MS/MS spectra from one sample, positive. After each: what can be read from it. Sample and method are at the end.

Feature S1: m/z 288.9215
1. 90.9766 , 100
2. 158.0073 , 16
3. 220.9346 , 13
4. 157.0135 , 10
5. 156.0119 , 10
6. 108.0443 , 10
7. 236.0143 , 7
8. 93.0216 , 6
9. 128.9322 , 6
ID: No annotation. Elutes at 3.0 min.

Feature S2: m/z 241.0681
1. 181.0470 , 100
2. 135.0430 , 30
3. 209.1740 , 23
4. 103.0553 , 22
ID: [M+Na]+ of C9H14O6; a weak lead is triacetin, CC(=O)OCC(COC(C)=O)OC(C)=O or something close to it. Estimated probability 0.62. Elutes at 4.9 min.
Candidates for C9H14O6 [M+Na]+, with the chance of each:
- triacetin, CC(=O)OCC(COC(C)=O)OC(C)=O (0.49)
- none of these (0.51)
Fragment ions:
- 135.0430 C8H7O2+
- 181.0470 C7H10NaO4+

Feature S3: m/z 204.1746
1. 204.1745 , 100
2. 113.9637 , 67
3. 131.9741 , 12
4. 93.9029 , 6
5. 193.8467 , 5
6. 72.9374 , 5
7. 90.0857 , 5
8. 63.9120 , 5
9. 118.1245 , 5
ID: Tentative composition C14H22N+. This ion alone may not settle the call. Elutes at 4.8 min.

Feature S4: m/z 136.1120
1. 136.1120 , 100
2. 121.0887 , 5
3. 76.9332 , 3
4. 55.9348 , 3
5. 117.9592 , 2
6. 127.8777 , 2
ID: Composition C9H14N+; not identified further. Elutes at 1.7 min.

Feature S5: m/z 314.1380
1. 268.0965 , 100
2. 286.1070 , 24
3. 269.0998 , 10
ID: Likely Coumarin 314, CCOC(=O)c1cc2cc3c4c(c2oc1=O)CCCN4CCC3 (C18H19NO4, [M+H]+). Class: Coumarins and derivatives. Estimated probability 0.89. Elutes at 5.3 min.
Candidates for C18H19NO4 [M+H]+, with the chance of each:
- Coumarin 314, CCOC(=O)c1cc2cc3c4c(c2oc1=O)CCCN4CCC3 (0.89)
- none of these (0.11)
Fragment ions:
- 268.0965 C16H14NO3+
- 286.1070 C16H16NO4+

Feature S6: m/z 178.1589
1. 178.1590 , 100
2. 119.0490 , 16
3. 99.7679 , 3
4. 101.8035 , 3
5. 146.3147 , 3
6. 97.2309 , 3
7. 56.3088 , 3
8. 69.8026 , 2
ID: Tentative composition C12H20N+. A better scan would help confirm this. Elutes at 1.5 min.

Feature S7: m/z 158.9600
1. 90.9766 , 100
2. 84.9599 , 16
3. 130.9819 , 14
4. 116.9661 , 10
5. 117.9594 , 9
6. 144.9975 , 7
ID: Likely inorganic or metal-containing ion. Estimated probability 0.80. Elutes at 0.3 min.

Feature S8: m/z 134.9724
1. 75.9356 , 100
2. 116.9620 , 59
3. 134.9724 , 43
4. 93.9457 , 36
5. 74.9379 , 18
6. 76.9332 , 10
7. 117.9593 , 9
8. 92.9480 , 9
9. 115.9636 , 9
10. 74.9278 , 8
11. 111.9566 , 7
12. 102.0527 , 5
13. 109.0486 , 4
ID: Likely inorganic or metal-containing ion. Estimated probability 0.80. Elutes at 0.2 min.

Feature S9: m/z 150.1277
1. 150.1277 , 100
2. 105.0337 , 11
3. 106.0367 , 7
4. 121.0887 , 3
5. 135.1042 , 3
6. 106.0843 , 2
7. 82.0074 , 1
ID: Tentative composition C10H16N+. A better scan would help confirm this. Elutes at 5.8 min.

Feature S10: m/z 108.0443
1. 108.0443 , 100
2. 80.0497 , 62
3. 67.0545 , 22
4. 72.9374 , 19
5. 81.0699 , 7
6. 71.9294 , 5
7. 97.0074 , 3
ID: C6H6NO+; most likely C6H5NO as [M+H]+. No structure assigned. Estimated probability 0.86. Elutes at 2.8 min.
Candidates, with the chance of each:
- Pyridine-3-carbaldehyde, O=Cc1cccnc1 as [M+H]+ (0.19)
- 5-(hydroxymethyl)-1H-pyrrole-2-carbaldehyde, O=Cc1ccc(CO)[nH]1 as [M+H-H2O]+ (0.03)
- 3-(hydroxymethyl)-1H-pyrrole-2-carbaldehyde, O=Cc1[nH]ccc1CO as [M+H-H2O]+ (0.03)
- none of these (0.75)
Fragment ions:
- 80.0497 C5H6N+
- 108.0443 precursor

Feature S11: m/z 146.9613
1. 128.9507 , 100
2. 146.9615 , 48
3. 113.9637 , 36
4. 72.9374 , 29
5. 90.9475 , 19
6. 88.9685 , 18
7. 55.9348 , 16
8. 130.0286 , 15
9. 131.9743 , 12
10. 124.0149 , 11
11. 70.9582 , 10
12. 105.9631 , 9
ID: Likely inorganic or metal-containing ion. Estimated probability 0.80. Elutes at 0.3 min.

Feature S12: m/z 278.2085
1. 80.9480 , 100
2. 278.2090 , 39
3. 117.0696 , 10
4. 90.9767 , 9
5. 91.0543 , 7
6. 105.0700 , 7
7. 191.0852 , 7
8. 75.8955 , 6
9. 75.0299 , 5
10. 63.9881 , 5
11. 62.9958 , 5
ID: Unknown. Elutes at 5.5 min.

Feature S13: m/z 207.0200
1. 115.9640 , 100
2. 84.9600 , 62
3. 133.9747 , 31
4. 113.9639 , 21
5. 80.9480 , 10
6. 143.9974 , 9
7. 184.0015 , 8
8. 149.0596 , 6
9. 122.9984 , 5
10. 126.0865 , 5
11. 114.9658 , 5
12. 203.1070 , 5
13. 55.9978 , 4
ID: Likely inorganic or metal-containing ion. Estimated probability 0.80. Elutes at 7.1 min.

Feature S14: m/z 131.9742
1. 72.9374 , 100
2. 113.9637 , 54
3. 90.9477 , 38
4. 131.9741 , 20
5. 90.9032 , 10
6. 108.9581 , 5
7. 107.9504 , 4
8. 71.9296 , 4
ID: Likely inorganic or metal-containing ion. Estimated probability 0.80. Elutes at 0.4 min.

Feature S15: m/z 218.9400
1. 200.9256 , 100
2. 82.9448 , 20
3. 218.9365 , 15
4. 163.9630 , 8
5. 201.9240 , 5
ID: Likely inorganic or metal-containing ion. Estimated probability 0.80. Elutes at 0.3 min.

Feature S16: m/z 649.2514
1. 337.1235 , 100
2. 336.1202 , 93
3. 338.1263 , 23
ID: Tentative composition C36H38N2NaO8+. A better scan would help confirm this. Estimated probability 0.90. Elutes at 5.3 min.
Fragment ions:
- 336.1202 C18H19NNaO4+
- 337.1235 C24H17O2+

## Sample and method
Organism or sample type: Rattus
MS platform: Q Exactive
Preparation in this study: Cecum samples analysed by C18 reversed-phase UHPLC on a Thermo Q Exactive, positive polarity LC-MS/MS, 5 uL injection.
Run type: standard
Material: standard mix
Method: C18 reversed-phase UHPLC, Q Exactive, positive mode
Study: SEED - Rat Cecum
MassIVE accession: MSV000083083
